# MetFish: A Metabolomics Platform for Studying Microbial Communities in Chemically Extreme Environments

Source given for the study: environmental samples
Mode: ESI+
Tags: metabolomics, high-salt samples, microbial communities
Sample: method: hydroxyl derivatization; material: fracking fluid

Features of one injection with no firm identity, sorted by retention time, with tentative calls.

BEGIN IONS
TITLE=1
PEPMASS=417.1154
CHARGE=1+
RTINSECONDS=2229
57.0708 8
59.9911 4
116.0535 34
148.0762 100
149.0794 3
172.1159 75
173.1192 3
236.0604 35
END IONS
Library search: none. Tentative formulas, best first: C17H25N2O6S2+ (91% of fragment height); C20H22ClN4O2S+ (91% of fragment height). The first would be C17H24N2O6S2 as [M+H]+. Low-mass fragments fit 57.0708 C4H9+.

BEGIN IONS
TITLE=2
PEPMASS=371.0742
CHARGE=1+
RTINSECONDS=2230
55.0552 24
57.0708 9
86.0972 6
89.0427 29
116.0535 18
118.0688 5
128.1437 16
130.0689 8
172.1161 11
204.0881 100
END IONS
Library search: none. Tentative formulas, best first: C15H19N2O5S2+ (96% of fragment height). Low-mass fragments fit 128.1437 C8H18N+, 86.0972 C5H12N+, 57.0708 C4H9+, 55.0552 C4H7+.

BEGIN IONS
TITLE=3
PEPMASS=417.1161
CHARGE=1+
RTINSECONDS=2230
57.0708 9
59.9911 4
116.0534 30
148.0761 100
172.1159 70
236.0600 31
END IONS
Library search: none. Tentative formulas, best first: C17H25N2O6S2+ (96% of fragment height). Low-mass fragments fit 57.0708 C4H9+.

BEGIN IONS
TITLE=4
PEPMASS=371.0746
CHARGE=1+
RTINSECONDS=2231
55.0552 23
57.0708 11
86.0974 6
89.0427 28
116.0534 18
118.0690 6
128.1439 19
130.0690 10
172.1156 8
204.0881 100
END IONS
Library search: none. Tentative formulas, best first: C15H19N2O5S2+ (93% of fragment height). Low-mass fragments fit 128.1439 C8H18N+, 86.0974 C5H12N+, 57.0708 C4H9+, 55.0552 C4H7+.

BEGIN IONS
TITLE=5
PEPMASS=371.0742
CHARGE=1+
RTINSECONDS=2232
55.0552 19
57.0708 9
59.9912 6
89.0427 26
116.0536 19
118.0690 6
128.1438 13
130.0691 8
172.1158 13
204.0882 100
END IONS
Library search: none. Tentative formulas, best first: C15H19N2O5S2+ (98% of fragment height). Low-mass fragments fit 128.1438 C8H18N+, 57.0708 C4H9+, 55.0552 C4H7+.

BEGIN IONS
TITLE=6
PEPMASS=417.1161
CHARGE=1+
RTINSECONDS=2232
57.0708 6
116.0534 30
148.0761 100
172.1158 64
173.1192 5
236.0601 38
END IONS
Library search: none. Tentative formulas, best first: C17H25N2O6S2+ (81% of fragment height). Low-mass fragments fit 57.0708 C4H9+.

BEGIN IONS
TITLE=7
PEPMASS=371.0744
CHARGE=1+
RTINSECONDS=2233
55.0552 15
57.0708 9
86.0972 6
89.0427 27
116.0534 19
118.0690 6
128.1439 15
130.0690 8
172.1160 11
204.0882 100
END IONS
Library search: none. Formula: undetermined. Low-mass fragments fit 128.1439 C8H18N+, 86.0972 C5H12N+, 57.0708 C4H9+, 55.0552 C4H7+.

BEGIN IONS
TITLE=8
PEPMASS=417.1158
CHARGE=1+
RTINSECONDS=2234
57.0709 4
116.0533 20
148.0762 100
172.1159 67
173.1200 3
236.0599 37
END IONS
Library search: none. Tentative formulas, best first: C17H25N2O6S2+ (88% of fragment height).

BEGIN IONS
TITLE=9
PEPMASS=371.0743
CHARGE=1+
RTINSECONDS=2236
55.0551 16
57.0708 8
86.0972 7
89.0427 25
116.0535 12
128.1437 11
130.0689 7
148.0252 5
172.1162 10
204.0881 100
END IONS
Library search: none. Tentative formulas, best first: C15H19N2O5S2+ (100% of fragment height). Low-mass fragments fit 128.1437 C8H18N+, 86.0972 C5H12N+, 57.0708 C4H9+, 55.0551 C4H7+.

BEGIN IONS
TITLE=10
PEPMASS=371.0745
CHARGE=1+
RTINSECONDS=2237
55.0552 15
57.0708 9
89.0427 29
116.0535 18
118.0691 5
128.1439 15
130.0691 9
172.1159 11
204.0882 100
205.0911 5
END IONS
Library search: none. Tentative formulas, best first: C15H19N2O5S2+ (98% of fragment height). Low-mass fragments fit 128.1439 C8H18N+, 57.0708 C4H9+, 55.0552 C4H7+.

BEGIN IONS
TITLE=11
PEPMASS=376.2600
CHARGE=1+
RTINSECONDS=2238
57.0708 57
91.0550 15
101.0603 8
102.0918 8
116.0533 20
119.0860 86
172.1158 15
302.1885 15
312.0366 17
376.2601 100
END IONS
Ion C21H34N3O3+, likely [M+H]+ of C21H33N3O3; structure open. This scan alone may not settle the call.
Candidates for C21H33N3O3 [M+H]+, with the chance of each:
CC(C)(C)C(=O)Nc1cc(NC(=O)C(C)(C)C)cc(NC(=O)C(C)(C)C)c1 33%
CC(C)(C)C(=O)Nc1cccc(NC(=O)C(C)(C)C)c1NC(=O)C(C)(C)C 4%
CC(C)(C)C(=O)Nc1ccc(NC(=O)C(C)(C)C)c(NC(=O)C(C)(C)C)c1 4%
N-[3,5-bis(2-methylbutanoylamino)phenyl]-2-methylbutanamide, CCC(C)C(=O)Nc1cc(NC(=O)C(C)CC)cc(NC(=O)C(C)CC)c1 3%
none of these 56%

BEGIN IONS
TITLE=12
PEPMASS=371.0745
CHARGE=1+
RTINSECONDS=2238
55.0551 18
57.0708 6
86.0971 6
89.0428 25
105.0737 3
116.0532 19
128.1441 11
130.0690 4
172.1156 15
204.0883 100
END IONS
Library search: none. Tentative formulas, best first: C15H19N2O5S2+ (84% of fragment height). Low-mass fragments fit 128.1441 C8H18N+, 86.0971 C5H12N+, 57.0708 C4H9+, 55.0551 C4H7+.

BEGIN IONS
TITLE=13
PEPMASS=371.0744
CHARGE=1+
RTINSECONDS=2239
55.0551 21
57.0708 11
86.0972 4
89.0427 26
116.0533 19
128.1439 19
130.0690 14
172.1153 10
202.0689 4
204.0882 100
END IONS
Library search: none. Formula: undetermined. Low-mass fragments fit 128.1439 C8H18N+, 57.0708 C4H9+, 55.0551 C4H7+.

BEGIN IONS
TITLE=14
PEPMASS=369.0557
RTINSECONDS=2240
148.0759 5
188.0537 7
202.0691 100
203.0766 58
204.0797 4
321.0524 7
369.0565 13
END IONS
Ion C19H17N2S3+, likely [M+H]+ of C19H16N2S3; structure open. Class: Benzothiazoles.

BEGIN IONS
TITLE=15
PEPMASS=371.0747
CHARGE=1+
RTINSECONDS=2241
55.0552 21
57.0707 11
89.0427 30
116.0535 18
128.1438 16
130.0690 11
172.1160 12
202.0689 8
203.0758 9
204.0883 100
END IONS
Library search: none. Formula: undetermined. Low-mass fragments fit 128.1438 C8H18N+, 57.0707 C4H9+, 55.0552 C4H7+.
